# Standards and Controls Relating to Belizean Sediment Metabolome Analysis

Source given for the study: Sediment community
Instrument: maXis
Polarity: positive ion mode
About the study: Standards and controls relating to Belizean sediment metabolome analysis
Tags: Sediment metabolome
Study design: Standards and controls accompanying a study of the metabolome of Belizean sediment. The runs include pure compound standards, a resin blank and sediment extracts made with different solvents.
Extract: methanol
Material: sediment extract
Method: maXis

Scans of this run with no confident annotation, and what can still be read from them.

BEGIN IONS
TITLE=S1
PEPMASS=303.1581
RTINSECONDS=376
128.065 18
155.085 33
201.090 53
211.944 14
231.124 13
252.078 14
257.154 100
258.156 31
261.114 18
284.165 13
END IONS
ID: Tentative composition C18H23O4+.

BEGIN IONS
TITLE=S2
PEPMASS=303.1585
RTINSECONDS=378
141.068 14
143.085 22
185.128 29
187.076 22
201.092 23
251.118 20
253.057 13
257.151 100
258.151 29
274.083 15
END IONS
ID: The ion is C18H23O4+.

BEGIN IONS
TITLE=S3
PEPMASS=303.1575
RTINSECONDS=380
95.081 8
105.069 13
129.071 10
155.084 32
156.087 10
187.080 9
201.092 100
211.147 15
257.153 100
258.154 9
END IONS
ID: The ion is C18H23O4+. A better scan would help confirm this.

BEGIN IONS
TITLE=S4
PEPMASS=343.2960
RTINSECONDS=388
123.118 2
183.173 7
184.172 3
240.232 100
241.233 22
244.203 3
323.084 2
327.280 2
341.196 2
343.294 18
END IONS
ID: The ion is C19H39N2O3+. A better scan would help confirm this.

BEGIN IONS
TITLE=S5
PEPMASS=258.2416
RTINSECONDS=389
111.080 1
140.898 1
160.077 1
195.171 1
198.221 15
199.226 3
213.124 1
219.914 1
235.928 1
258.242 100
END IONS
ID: The ion is C15H32NO2+. A better scan would help confirm this.

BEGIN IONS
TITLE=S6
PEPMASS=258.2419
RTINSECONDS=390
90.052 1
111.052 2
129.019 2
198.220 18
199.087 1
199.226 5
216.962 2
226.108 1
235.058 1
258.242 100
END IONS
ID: The ion is C15H32NO2+. A better scan would help confirm this.

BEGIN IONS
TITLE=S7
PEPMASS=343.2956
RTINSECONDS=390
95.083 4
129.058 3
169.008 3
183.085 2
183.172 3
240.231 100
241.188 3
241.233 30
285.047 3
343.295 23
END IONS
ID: The ion is C19H39N2O3+. Likely class: Carboxylic acids and derivatives. A better scan would help confirm this.

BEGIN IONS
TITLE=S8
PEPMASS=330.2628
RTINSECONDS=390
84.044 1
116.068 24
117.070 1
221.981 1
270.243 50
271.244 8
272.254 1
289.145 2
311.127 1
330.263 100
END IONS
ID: Tentative composition C18H36NO4+. A better scan would help confirm this.

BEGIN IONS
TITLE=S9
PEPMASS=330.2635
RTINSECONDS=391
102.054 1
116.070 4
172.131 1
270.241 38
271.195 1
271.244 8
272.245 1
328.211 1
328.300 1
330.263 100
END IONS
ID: Tentatively 3-[2-carboxyethyl(dodecyl)amino]propanoic acid, CCCCCCCCCCCCN(CCC(=O)O)CCC(=O)O or a related isomer (C18H35NO4, [M+H]+). A better scan would help confirm this.
Ranked candidates for C18H35NO4 [M+H]+: 3-[2-carboxyethyl(dodecyl)amino]propanoic acid, CCCCCCCCCCCCN(CCC(=O)O)CCC(=O)O 0.66; not listed 0.34

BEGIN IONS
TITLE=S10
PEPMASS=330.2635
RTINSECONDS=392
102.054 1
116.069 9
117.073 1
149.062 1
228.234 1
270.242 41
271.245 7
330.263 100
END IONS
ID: Tentatively 3-[2-carboxyethyl(dodecyl)amino]propanoic acid, CCCCCCCCCCCCN(CCC(=O)O)CCC(=O)O or a related isomer (C18H35NO4, [M+H]+). A better scan would help confirm this.
Ranked candidates for C18H35NO4 [M+H]+: 3-[2-carboxyethyl(dodecyl)amino]propanoic acid, CCCCCCCCCCCCN(CCC(=O)O)CCC(=O)O 0.66; not listed 0.34

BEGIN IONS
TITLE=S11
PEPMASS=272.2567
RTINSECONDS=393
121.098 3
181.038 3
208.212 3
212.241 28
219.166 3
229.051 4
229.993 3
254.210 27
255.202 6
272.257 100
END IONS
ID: Tentative composition C16H34NO2+. A better scan would help confirm this.

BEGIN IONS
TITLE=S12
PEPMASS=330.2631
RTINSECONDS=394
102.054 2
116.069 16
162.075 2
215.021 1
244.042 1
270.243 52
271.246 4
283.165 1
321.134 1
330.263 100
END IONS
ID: Tentative composition C18H36NO4+. A better scan would help confirm this.

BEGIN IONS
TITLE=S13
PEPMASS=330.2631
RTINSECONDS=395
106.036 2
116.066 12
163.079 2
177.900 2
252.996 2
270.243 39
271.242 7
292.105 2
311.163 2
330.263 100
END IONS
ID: Tentative composition C18H36NO4+. A better scan would help confirm this.

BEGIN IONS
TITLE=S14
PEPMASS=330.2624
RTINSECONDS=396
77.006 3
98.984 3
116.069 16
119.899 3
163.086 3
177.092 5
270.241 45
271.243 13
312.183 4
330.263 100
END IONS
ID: Tentatively 3-[2-carboxyethyl(dodecyl)amino]propanoic acid, CCCCCCCCCCCCN(CCC(=O)O)CCC(=O)O or a related isomer (C18H35NO4, [M+H]+). A better scan would help confirm this.
Ranked candidates for C18H35NO4 [M+H]+: 3-[2-carboxyethyl(dodecyl)amino]propanoic acid, CCCCCCCCCCCCN(CCC(=O)O)CCC(=O)O 0.66; not listed 0.34

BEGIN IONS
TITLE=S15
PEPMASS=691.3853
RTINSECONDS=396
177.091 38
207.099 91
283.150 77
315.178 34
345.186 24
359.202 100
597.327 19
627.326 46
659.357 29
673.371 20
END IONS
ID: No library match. Formula: undetermined. Mass differences fit H2O to 673.371, CH4O to 659.357.

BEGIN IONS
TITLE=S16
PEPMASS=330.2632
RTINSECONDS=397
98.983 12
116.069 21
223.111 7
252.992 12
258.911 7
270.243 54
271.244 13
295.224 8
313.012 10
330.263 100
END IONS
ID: Tentative composition C18H36NO4+.

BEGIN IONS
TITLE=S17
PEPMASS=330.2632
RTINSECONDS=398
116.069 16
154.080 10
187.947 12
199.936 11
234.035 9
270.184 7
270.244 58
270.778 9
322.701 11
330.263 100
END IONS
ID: Ion C18H36NO4+, likely [M+H]+ of C18H35NO4; structure open.

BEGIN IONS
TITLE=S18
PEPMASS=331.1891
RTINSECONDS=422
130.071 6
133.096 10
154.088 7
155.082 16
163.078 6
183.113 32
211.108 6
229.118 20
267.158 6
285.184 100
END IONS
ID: Main product ions: 285.184 C19H25O2+, 267.158 C15H23O4+. Ion C20H27O4+, likely [M+H]+ of C20H26O4; structure open.
Ranked candidates for C20H26O4 [M+H]+: Carnosol, CC(C)c1cc2c(c(O)c1O)C13CCCC(C)(C)C1CC2OC3=O 0.17; not listed 0.83

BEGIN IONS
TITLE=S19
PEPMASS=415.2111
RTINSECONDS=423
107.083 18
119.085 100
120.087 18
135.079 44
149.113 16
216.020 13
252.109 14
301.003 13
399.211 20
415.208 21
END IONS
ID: Assigned ions: 135.079 C9H11O+, 119.085 C9H11+. The ion is C24H31O6+.

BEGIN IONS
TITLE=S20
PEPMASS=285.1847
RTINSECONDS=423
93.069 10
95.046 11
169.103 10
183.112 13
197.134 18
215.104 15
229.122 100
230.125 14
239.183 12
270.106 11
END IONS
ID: The ion is C19H25O2+. May be an in-source fragment.

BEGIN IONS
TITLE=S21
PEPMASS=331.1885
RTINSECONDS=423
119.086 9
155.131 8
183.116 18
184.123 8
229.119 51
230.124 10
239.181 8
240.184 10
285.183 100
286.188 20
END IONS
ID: Tentative composition C20H27O4+.

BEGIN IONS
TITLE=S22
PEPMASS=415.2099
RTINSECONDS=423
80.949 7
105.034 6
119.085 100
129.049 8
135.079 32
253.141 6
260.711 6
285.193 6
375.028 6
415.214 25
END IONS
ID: Assigned ions: 253.141 C14H21O4+, 135.079 C9H11O+, 119.085 C9H11+. Tentative composition C24H31O6+.
Ranked candidates for C24H30O6 [M+H]+: CCc1ccc(C2OC3COC(c4ccc(CC)cc4)OC3C(C(O)CO)O2)cc1 0.14; Dimethyldibenzylidene sorbitol, Cc1ccc(C2OC3COC(c4ccc(C)c(C)c4)OC3C(C(O)CO)O2)cc1C 0.11; Cc1ccc(C2OC3COC(c4ccc(C)cc4C)OC3C(C(O)CO)O2)c(C)c1 0.04; not listed 0.71

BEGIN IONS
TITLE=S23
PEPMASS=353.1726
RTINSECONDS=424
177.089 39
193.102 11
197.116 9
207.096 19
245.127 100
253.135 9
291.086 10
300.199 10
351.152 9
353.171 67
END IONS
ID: Tentative composition C20H26NaO4+. Another ion of the same compound would help confirm this. Some main peaks are unassigned, so the spectrum may be mixed.

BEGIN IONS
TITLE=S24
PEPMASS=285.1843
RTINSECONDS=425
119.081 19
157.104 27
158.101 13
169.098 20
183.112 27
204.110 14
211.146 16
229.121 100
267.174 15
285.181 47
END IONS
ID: Fragment formulas: 267.174 C19H23O+, 229.121 C15H17O2+, 211.146 C16H19+. The ion is C19H25O2+.

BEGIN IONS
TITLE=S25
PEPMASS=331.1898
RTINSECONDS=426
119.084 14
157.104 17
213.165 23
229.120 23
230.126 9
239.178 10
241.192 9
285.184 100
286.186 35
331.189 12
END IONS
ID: Ion C20H27O4+, likely [M+H]+ of C20H26O4; structure open. Likely class: Prenol lipids.

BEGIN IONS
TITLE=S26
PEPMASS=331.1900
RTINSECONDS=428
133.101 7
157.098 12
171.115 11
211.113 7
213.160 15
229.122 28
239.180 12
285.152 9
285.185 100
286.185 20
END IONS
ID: Ion C20H27O4+, likely [M+H]+ of C20H26O4; structure open.

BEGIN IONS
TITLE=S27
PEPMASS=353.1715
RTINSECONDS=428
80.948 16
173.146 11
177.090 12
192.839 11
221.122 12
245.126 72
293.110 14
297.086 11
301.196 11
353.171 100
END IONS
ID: The ion is C20H26NaO4+. Another ion of the same compound would help confirm this. Some main peaks are unassigned, so the spectrum may be mixed.

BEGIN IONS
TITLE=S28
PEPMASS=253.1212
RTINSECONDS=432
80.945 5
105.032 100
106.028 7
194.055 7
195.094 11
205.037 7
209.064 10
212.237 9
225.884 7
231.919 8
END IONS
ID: Tentative composition C17H17O2+. A better scan would help confirm this. Some main peaks are unassigned, so the spectrum may be mixed.

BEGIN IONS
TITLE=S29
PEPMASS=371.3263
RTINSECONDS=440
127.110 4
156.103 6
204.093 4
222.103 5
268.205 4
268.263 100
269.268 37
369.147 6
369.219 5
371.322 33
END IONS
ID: Tentative composition C21H43N2O3+. A better scan would help confirm this.

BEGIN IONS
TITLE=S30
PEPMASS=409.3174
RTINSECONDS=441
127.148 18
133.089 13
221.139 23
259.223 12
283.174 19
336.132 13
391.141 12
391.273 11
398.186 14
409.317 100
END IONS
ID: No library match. Formula: undetermined. Fragments with one fitting formula: 127.148 C9H19+.

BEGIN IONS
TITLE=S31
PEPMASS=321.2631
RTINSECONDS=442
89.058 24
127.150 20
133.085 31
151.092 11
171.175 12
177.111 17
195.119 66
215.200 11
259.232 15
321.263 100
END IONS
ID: Ion C17H37O5+, likely [M+H]+ of C17H36O5; structure open.

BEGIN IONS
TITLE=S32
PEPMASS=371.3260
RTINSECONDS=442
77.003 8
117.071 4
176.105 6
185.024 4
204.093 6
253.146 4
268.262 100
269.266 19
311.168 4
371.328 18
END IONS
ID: Peaks explained: 268.262 C17H34NO+, 176.105 C11H14NO+. Tentative composition C21H43N2O3+.

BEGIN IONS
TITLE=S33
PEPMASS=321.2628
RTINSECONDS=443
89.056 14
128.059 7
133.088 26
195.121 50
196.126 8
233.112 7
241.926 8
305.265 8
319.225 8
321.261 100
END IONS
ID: Ion C17H37O5+, likely [M+H]+ of C17H36O5; structure open.

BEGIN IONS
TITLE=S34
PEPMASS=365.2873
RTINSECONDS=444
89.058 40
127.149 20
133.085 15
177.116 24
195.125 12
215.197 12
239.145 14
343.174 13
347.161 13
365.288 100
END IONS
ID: Tentative composition C19H41O6+. A better scan would help confirm this. Some main peaks are unassigned, so the spectrum may be mixed.
